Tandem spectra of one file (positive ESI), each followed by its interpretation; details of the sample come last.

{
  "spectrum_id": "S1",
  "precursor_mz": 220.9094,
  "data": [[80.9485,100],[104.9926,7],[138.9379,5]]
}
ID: Reads as salt cluster ion (C2H3O2Cl2Na4+). Eluted at 0.3 min. CE 30.

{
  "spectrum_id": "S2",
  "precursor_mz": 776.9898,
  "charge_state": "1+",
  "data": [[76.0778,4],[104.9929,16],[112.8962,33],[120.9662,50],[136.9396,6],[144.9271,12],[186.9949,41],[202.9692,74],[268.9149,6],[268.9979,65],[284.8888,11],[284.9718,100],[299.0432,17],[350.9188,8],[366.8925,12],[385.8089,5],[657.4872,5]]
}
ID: Reads as salt cluster ion (C16H27O20PNa9+). Eluted at 0.3 min. CE 30.

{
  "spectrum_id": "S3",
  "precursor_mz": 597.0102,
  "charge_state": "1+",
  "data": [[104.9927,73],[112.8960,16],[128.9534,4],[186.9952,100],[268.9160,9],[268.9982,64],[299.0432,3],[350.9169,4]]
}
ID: Reads as salt cluster ion (C14H21O14Na8+). Eluted at 0.3 min. CE 30.

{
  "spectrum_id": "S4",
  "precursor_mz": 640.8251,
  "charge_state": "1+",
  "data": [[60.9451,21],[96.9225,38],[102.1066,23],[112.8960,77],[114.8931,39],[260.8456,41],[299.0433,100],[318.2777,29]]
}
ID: Reads as inorganic or metal-containing ion. The spectrum may be mixed. Eluted at 0.3 min. CE 30.

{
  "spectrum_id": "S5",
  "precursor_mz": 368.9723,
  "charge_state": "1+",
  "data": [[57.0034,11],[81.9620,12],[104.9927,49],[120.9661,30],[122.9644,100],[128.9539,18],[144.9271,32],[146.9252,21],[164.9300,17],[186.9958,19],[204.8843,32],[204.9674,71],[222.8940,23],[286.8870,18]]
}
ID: Reads as inorganic or metal-containing ion. Eluted at 0.4 min. CE 30.

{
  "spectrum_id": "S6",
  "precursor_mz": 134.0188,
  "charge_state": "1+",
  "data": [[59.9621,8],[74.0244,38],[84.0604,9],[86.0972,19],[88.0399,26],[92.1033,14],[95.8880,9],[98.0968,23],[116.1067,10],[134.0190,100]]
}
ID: Unassigned. Eluted at 0.4 min. CE 30.

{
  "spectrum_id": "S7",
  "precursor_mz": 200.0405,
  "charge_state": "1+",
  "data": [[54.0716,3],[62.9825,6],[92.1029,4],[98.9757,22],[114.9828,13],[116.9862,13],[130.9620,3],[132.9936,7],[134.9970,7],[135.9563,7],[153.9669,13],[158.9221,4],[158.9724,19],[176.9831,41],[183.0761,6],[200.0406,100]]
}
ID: Reads as inorganic or metal-containing ion. The spectrum may be mixed. Eluted at 0.4 min. CE 30.

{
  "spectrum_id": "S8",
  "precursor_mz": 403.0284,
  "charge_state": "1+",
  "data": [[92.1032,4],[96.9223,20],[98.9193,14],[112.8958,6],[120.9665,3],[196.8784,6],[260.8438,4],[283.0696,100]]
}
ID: Unassigned. The spectrum may be mixed. Eluted at 0.4 min. CE 30.

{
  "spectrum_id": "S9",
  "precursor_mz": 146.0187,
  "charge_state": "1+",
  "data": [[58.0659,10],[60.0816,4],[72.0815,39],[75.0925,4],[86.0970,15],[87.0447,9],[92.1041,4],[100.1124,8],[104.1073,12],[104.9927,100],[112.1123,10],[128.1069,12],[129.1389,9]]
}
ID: Unknown. Eluted at 0.4 min. CE 30.

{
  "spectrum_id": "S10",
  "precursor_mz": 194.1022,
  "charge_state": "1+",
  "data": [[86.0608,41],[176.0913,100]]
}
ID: Likely formula C7H15NO5 ([M+H]+, ion C7H16NO5+). A better scan would help confirm this. The spectrum may be mixed. Eluted at 0.4 min. CE 30.
Peak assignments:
- 86.0608: C4H8NO+
- 176.0913: C7H14NO4+
Ranked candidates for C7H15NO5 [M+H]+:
- 0.23 beta-Homomannojirimycin, OCC1NC(CO)C(O)C(O)C1O
- 0.08 N-Methylglucosamine, CNC(C=O)C(O)C(O)C(O)CO
- 0.69 other

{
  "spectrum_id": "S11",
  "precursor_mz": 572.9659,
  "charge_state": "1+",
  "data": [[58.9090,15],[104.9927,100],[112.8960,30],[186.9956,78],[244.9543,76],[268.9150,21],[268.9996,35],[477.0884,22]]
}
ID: Reads as salt cluster ion (C12H18O12ClNa8+). Eluted at 0.4 min. CE 30.

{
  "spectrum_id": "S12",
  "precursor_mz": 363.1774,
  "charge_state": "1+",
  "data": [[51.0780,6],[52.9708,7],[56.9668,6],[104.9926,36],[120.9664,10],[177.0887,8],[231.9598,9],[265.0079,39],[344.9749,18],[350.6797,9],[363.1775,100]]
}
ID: Best ion formula, uncertain: C18H28NaO6+. This ion alone may not settle the call. Some main peaks are unassigned, so the spectrum may be mixed. Eluted at 0.4 min. CE 30.

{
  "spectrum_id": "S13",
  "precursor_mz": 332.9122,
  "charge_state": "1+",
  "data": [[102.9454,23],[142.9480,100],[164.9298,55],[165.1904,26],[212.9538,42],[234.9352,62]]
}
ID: Reads as inorganic or metal-containing ion. Eluted at 0.5 min. CE 30.

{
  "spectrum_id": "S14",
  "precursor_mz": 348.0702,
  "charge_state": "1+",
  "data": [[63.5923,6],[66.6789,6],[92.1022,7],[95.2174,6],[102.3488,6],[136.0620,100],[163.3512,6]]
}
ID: Ion formula C10H15N5O7P+; adduct and structure open. A better scan would help confirm this. Eluted at 0.5 min. CE 30.
Peak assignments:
- 136.0620: C5H6N5+
Ranked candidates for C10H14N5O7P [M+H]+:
- 0.29 2'-Adenylic acid, Nc1ncnc2c1ncn2C1OC(CO)C(O)C1OP(=O)(O)O
- 0.04 3'-AMP, Nc1ncnc2c1ncn2C1OC(CO)C(OP(=O)(O)O)C1O
- 0.03 adenosine 5'-monophosphate, Nc1ncnc2c1ncn2C1OC(COP(=O)(O)O)C(O)C1O
- 0.64 other

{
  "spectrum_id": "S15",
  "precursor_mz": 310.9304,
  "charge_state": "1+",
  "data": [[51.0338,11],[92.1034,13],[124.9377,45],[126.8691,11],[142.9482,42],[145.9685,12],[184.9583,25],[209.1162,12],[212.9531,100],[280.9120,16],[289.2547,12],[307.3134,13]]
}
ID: Reads as inorganic or metal-containing ion. Eluted at 0.5 min. CE 30.

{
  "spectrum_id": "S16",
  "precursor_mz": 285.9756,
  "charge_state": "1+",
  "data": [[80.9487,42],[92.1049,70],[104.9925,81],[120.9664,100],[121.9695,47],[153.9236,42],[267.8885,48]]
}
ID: Reads as inorganic or metal-containing ion. Eluted at 0.6 min. CE 30.

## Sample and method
Source: Homo sapiens
Acquired on: Thermo Q Exactive Orbitrap
Material: cultured CD34+-derived reticulocytes
Method: lipidomics, positive mode
Extract: MeOH:MeCN:H2O (5:3:2)
Data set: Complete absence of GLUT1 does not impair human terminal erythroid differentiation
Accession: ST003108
